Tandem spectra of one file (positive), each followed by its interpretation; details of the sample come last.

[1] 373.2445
**S (>30%)** 86.0963 [C5H12N+], 132.1018 [C6H14NO2+]
**M (5-30%)** 84.0443 [C4H6NO+], 196.1441 [C10H18N3O+], 83.0602 [C4H7N2+], 355.2319 [C17H31N4O4+ (H2O lost)], 242.1495 [C11H20N3O3+], 197.1283 [C10H17N2O2+], 214.1547 [C10H20N3O2+], 129.0653 [C5H9N2O2+], 224.1388 [C11H18N3O2+], 101.0708 [C4H9N2O+]
**W (<5%)** 72.0807 [C4H10N+], 141.0658 [C6H9N2O2+]
Identity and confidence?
Tentatively Gln-Leu-Ile, CCC(C)C(NC(=O)C(CC(C)C)NC(=O)C(N)CCC(N)=O)C(=O)O or a related isomer (C17H32N4O5, [M+H]+). RT 4.0 min.
Ranked candidates for C17H32N4O5 [M+H]+: 0.08 Gln-Ile-Leu, CCC(C)C(NC(=O)C(N)CCC(N)=O)C(=O)NC(CC(C)C)C(=O)O | 0.05 Gln-Leu-Ile, CCC(C)C(NC(=O)C(CC(C)C)NC(=O)C(N)CCC(N)=O)C(=O)O | 0.05 Gln-Leu-Leu, CC(C)CC(NC(=O)C(CC(C)C)NC(=O)C(N)CCC(N)=O)C(=O)O | 0.82 none of these

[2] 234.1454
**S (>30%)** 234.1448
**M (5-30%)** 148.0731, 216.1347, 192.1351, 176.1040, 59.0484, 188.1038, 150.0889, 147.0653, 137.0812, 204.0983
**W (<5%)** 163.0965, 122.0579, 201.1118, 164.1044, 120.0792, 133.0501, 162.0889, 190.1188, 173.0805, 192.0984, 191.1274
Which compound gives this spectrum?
Mass differences fit H2O to 216.1347, C2H2O to 192.1351, C2H6O to 188.1038. Ranked ion formulas (unconfirmed): C9H20N3O4+ (score 0.60, explains 93%). Top candidate: [M+H]+ of C9H19N3O4. Under C9H20N3O4+: peaks explained: 216.1347 C9H18N3O3+, 204.0983 C7H14N3O4+, 192.0984 C6H14N3O4+, 190.1188 C7H16N3O3+, 173.0805 C8H13O4+, 163.0965 C7H15O4+, 147.0653 C6H11O4+, 137.0812 C5H13O4+, 133.0501 C5H9O4+, 59.0484 C3H7O+. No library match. RT 4.2 min.

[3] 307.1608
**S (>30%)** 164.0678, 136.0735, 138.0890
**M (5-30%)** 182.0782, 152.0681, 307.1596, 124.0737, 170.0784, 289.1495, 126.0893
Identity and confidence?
Ranked ion formulas (unconfirmed): C11H23N4O6+ (score 0.12, explains 90%). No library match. RT 4.2 min.

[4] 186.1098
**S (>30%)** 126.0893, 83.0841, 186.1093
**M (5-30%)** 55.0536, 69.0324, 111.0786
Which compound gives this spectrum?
Mass differences fit C2H4O2 to 126.0893. No formula scored well. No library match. RT 4.2 min.

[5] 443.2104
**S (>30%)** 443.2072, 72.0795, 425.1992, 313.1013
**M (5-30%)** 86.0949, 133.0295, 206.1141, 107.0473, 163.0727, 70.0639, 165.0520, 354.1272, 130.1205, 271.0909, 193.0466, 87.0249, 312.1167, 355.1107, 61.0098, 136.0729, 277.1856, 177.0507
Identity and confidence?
Mass differences fit H2O to 425.1992. No formula scored well. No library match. RT 4.4 min.

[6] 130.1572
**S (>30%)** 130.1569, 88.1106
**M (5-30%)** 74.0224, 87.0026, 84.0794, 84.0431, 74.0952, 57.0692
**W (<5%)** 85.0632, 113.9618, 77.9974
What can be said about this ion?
Mass differences fit C3H6 to 88.1106, C4H8 to 74.0952. Low-mass fragments fit 57.0692 C4H9+. No formula scored well. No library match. RT 4.2 min.

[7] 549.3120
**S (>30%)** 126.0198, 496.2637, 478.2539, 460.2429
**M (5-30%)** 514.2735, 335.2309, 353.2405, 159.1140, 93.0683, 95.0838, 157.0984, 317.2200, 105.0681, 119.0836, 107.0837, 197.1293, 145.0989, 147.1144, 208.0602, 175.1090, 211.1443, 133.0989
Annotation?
Mass differences fit H2O + NH3 to 514.2735. No formula scored well. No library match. RT 4.6 min.

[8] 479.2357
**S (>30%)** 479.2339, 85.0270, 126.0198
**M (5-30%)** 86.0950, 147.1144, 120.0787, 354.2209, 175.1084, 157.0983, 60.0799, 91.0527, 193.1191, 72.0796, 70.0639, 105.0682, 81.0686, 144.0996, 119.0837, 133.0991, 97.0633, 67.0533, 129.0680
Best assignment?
Low-mass fragments fit 60.0799 C3H10N+. No formula scored well. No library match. RT 4.3 min.

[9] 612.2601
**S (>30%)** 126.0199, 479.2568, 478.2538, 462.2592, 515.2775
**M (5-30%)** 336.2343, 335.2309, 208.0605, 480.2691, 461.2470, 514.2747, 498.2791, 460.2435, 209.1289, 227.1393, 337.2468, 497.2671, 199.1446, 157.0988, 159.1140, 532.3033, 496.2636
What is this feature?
Mass differences fit SO3 to 532.3033. No formula scored well. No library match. RT 4.7 min.

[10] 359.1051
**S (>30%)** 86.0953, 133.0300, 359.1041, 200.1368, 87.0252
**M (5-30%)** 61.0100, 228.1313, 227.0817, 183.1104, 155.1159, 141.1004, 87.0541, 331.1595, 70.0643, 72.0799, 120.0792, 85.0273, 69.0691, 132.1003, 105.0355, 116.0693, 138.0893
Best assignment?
Low-mass fragments fit 72.0799 C4H10N+, 70.0643 C4H8N+, 69.0691 C5H9+. No formula scored well. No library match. RT 4.0 min.

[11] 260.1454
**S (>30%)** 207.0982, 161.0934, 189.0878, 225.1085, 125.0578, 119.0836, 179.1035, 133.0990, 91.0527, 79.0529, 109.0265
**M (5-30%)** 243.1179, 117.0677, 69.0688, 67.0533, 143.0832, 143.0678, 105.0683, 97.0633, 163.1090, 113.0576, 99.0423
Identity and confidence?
Mass differences fit NH3 to 243.1179, H2O + NH3 to 225.1085. Low-mass fragments fit 67.0533 C5H7+. No formula scored well. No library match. RT 4.3 min.

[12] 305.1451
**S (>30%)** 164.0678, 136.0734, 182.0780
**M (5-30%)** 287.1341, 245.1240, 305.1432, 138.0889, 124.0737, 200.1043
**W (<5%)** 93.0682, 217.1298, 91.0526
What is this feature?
Mass differences fit H2O to 287.1341, C2H4O2 to 245.1240. Ranked ion formulas (unconfirmed): C11H21N4O6+ (score 0.82, explains 76%). Top candidate: [M+H]+ of C11H20N4O6. Under C11H21N4O6+: fragments: 287.1341 C11H19N4O5+, 245.1240 C9H17N4O4+, 217.1298 C8H17N4O3+. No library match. RT 4.1 min.

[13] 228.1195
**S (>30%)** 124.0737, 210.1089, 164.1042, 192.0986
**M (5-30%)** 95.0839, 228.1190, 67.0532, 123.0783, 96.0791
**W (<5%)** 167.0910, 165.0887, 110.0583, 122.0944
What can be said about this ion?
Mass differences fit H2O to 210.1089, 2 H2O to 192.0986, CH2O2 + H2O to 164.1042. Ranked ion formulas (unconfirmed): C9H19NNaO4+ (score 0.15, explains 79%). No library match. RT 4.5 min.

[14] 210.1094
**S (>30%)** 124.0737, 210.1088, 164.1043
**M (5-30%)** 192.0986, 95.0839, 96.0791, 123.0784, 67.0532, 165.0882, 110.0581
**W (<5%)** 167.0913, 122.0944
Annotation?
Mass differences fit H2O to 192.0986, CH2O2 to 164.1043. Ranked ion formulas (unconfirmed): C9H17NNaO3+ (score 0.18, explains 83%). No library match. RT 4.3 min.

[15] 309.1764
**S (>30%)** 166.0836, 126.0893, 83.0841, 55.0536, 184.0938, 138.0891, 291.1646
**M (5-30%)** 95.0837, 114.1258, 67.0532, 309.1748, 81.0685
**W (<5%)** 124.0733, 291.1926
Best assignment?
Mass differences fit H2O to 291.1646. Low-mass fragments fit 55.0536 C4H7+. No formula scored well. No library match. RT 4.6 min.

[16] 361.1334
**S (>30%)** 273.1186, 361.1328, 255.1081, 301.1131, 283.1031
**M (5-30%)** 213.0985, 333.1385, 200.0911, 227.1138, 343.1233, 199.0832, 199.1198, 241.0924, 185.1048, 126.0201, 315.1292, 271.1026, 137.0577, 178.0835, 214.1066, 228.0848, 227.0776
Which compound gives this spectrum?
Mass differences fit H2O to 343.1233, CO to 333.1385, C2H4O2 to 301.1131. Ranked ion formulas (unconfirmed): C17H21N4O3S+ (score 0.51, explains 90%). Top candidate: [M+H]+ of C17H20N4O3S. Under C17H21N4O3S+: main product ions: 343.1233 C17H19N4O2S+, 333.1385 C16H21N4O2S+, 228.0848 C14H14NS+, 227.1138 C9H15N4O3+, 213.0985 C8H13N4O3+, 199.0832 C7H11N4O3+. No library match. RT 4.4 min.

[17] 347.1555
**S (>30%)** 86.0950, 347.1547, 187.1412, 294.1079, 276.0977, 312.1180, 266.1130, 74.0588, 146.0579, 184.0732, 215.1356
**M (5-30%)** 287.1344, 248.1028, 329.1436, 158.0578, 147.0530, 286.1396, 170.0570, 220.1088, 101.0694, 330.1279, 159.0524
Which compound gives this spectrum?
Mass differences fit NH3 to 330.1279, H2O to 329.1436, H2O + NH3 to 312.1180, C2H4O2 to 287.1344. No formula scored well. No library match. RT 4.0 min.

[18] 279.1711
**S (>30%)** 120.0807 [C8H10N+], 86.0963 [C5H12N+]
**M (5-30%)** 149.0232 [C8H5O3+], 279.1699 [C15H23N2O3+ precursor], 219.0566
**W (<5%)** 103.0541 [C8H7+], 201.0462
Annotation?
Tentatively H-Ile-Phe, CCC(C)C(N)C(=O)NC(Cc1ccccc1)C(=O)O or a related isomer (C15H22N2O3, [M+H]+). Class: Carboxylic acids and derivatives. RT 4.0 min.
Ranked candidates for C15H22N2O3 [M+H]+: 0.12 H-Leu-Phe-OH, CC(C)CC(N)C(=O)NC(Cc1ccccc1)C(=O)O | 0.06 H-Phe-Leu-OH, CC(C)CC(NC(=O)C(N)Cc1ccccc1)C(=O)O | 0.05 H-Ile-Phe, CCC(C)C(N)C(=O)NC(Cc1ccccc1)C(=O)O | 0.03 Phenylalanylisoleucine, CCC(C)C(NC(=O)C(N)Cc1ccccc1)C(=O)O | 0.74 none of these

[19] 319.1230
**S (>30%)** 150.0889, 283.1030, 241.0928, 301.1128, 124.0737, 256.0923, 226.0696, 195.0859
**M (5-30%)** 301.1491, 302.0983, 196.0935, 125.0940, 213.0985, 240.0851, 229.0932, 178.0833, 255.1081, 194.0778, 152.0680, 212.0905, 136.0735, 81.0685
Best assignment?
Mass differences fit H2O to 301.1128. No formula scored well. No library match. RT 4.3 min.

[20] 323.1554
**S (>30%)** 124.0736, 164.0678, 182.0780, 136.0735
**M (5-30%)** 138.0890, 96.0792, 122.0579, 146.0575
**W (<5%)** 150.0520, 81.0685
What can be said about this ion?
Ranked ion formulas (unconfirmed): C11H23N4O7+ (score 0.09, explains 72%). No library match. RT 4.1 min.

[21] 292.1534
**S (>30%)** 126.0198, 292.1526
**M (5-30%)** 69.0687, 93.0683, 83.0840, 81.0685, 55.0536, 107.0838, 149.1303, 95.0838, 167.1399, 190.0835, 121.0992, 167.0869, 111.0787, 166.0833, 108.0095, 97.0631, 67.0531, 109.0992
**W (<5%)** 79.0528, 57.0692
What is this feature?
Tentative composition C16H22NO4+. This scan alone may not settle the call. RT 4.4 min.

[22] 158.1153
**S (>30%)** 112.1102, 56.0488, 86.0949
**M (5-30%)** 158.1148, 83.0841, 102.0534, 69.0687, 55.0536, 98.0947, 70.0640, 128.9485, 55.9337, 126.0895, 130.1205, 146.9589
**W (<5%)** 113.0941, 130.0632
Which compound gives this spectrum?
Mass differences fit CH2O2 to 112.1102, C4H8 to 102.0534, C2H4O2 to 98.0947, C2H5NO2 to 83.0841. Low-mass fragments fit 56.0488 C3H6N+, 55.0536 C4H7+. No formula scored well. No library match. RT 4.3 min.

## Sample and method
Source: Mus musculus
Acquired on: Q Exactive
Dataset: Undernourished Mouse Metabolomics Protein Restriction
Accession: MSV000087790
